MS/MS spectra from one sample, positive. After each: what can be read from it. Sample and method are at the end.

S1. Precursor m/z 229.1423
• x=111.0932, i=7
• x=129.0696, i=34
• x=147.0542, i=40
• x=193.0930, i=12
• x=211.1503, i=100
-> Ion formula C12H21O4+; adduct and structure open. A better scan would help confirm this. Much of the strong signal is not assigned to this ion. RT 0.1 min.

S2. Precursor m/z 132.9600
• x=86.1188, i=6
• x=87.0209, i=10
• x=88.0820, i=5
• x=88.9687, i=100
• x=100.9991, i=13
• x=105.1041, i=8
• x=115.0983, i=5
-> Reads as inorganic or metal-containing ion. A better scan would help confirm this. RT 0.1 min.

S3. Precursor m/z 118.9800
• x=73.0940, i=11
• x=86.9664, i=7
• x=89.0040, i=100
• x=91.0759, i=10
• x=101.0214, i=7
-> Reads as inorganic or metal-containing ion. A better scan would help confirm this. RT 0.1 min.

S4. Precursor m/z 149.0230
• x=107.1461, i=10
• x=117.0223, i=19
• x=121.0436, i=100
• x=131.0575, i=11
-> Tentative composition C8H5O3+. A better scan would help confirm this. Much of the strong signal is not assigned to this ion. RT 0.3 min.

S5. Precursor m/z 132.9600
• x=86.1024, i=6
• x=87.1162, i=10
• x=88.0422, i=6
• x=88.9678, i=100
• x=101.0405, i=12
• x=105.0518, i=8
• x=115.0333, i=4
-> Reads as inorganic or metal-containing ion. A better scan would help confirm this. RT 0.7 min.

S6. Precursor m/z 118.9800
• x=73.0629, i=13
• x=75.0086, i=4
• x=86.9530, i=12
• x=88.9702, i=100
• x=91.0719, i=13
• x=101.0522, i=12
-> Reads as inorganic or metal-containing ion. A better scan would help confirm this. RT 0.8 min.

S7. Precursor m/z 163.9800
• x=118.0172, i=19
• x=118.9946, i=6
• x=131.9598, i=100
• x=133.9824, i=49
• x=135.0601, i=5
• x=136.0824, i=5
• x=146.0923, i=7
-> Reads as inorganic or metal-containing ion. A better scan would help confirm this. RT 1.1 min.

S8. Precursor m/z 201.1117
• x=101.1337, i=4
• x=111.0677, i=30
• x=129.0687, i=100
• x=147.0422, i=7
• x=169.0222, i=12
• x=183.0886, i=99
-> Tentative composition C10H17O4+. A better scan would help confirm this. Much of the strong signal is not assigned to this ion. RT 1.3 min.

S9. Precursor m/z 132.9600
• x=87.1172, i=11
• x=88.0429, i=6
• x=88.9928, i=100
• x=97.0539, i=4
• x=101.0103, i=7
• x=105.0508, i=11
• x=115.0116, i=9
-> Reads as inorganic or metal-containing ion. A better scan would help confirm this. RT 1.4 min.

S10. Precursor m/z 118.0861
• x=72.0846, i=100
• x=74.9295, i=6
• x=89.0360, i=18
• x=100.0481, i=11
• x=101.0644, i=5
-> Ion formula C5H12NO2+; adduct and structure open. Much of the strong signal is not assigned to this ion. RT 1.4 min.

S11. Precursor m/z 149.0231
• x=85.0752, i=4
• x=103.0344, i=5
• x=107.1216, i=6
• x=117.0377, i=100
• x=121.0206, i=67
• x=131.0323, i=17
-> Tentative composition C8H5O3+. A better scan would help confirm this. Much of the strong signal is not assigned to this ion. RT 1.5 min.

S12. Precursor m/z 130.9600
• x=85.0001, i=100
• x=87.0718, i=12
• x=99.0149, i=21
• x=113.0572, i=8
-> Reads as inorganic or metal-containing ion. A better scan would help confirm this. RT 1.5 min.

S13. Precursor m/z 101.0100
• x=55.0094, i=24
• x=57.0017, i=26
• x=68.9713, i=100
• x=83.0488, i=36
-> Reads as inorganic or metal-containing ion. A better scan would help confirm this. RT 1.5 min.

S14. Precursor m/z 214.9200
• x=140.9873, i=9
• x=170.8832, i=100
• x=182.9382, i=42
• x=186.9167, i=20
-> Reads as inorganic or metal-containing ion. RT 1.6 min.

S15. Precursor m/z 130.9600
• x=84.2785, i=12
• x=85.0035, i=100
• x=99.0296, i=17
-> Reads as inorganic or metal-containing ion. A better scan would help confirm this. RT 1.7 min.

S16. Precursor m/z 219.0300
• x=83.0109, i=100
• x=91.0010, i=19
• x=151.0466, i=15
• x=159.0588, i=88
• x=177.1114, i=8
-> Reads as inorganic or metal-containing ion. A better scan would help confirm this. RT 1.8 min.

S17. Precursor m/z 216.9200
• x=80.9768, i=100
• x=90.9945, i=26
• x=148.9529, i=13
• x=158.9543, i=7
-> Reads as inorganic or metal-containing ion. RT 1.8 min.

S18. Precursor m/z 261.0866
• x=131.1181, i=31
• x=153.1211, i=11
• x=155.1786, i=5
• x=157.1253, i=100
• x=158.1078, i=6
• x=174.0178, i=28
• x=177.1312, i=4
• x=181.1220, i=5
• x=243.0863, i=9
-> Ion formula C8H18N2NaO4S+; adduct and structure open. A better scan would help confirm this. Much of the strong signal is not assigned to this ion. RT 1.8 min.

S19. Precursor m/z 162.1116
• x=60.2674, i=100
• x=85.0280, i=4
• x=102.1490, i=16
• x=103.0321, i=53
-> Tentative composition C7H16NO3+. A better scan would help confirm this. Much of the strong signal is not assigned to this ion. RT 1.9 min.

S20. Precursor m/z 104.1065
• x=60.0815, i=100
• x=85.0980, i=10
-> Tentative composition C5H14NO+. RT 1.9 min.
Peaks: 60.0815 C3H10N+ (loss of C2H4O)

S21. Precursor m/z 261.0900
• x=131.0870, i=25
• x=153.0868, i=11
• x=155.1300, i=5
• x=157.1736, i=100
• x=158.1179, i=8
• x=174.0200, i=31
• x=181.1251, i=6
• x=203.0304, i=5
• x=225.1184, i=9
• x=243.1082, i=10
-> Tentative composition C8H18N2NaO4S+. A better scan would help confirm this. Much of the strong signal is not assigned to this ion. RT 1.9 min.

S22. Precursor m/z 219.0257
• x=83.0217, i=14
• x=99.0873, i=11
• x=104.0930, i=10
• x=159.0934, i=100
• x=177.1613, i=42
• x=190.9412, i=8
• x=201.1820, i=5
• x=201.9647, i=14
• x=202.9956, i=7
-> Reads as inorganic or metal-containing ion. A better scan would help confirm this. RT 1.9 min.

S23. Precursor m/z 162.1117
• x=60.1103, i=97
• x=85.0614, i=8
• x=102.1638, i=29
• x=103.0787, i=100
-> Tentative composition C7H16NO3+. A better scan would help confirm this. Much of the strong signal is not assigned to this ion. RT 1.9 min.

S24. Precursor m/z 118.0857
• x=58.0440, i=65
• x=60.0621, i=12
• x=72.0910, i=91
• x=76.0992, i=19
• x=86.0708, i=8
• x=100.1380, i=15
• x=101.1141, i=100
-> Tentative composition C5H12NO2+. Much of the strong signal is not assigned to this ion. RT 1.9 min.

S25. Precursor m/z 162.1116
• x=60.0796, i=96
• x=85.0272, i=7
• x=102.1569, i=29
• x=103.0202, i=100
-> Ion formula C7H16NO3+; adduct and structure open. A better scan would help confirm this. Much of the strong signal is not assigned to this ion. RT 1.9 min.

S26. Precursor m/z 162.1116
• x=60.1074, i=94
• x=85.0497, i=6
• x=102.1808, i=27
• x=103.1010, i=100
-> Tentative composition C7H16NO3+. A better scan would help confirm this. Much of the strong signal is not assigned to this ion. RT 1.9 min.

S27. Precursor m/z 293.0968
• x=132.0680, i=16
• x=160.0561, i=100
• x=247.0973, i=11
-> Tentative composition C10H17N2O8+. Another ion of the same compound would help confirm this. Much of the strong signal is not assigned to this ion. RT 2.0 min.

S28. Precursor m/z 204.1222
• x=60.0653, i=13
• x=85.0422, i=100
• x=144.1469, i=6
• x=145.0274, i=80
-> Ion formula C9H18NO4+; adduct and structure open. A better scan would help confirm this. Much of the strong signal is not assigned to this ion. RT 2.0 min.

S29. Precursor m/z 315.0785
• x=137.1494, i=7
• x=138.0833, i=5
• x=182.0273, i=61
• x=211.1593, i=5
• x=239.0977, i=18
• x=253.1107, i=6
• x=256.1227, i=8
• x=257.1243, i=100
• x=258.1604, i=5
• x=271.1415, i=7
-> Tentative composition C10H16N2NaO8+. A better scan would help confirm this. Much of the strong signal is not assigned to this ion. RT 2.0 min.

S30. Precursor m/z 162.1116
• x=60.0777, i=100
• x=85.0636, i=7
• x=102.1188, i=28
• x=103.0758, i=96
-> Ion formula C7H16NO3+; adduct and structure open. Much of the strong signal is not assigned to this ion. RT 2.1 min.

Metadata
MS platform: LTQ Orbitrap Velos (Thermo Scientific)
Run type: pooled QC
Data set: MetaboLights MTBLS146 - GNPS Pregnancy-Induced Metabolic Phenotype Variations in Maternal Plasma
